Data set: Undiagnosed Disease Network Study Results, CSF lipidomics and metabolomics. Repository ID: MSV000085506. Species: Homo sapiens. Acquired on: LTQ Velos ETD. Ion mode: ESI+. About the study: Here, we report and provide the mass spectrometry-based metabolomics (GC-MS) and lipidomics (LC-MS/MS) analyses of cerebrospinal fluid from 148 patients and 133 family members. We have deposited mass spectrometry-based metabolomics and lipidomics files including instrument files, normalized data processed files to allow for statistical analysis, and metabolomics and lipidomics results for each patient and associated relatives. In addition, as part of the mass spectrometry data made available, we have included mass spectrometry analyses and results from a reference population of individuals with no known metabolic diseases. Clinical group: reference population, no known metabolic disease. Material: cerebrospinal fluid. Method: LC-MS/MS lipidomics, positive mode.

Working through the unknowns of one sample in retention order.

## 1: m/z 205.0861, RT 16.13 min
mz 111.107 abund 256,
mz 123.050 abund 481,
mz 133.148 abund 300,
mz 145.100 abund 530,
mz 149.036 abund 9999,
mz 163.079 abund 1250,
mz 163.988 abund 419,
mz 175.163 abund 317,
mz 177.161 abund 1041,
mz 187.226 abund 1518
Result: Tentative composition C12H13O3+. A better scan would help confirm this. Much of the strong signal is not assigned to this ion.

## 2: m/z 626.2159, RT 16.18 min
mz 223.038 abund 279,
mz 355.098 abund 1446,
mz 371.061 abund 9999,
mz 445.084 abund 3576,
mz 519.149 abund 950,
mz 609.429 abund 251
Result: Reads as siloxane background ion. A better scan would help confirm this. Estimated probability 0.93.

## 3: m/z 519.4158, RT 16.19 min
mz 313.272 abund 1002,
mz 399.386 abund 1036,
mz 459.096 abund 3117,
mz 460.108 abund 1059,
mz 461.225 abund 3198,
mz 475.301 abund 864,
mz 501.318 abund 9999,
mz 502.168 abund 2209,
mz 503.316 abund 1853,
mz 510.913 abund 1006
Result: Tentative composition C31H55N2O4+. A better scan would help confirm this. Much of the strong signal is not assigned to this ion.
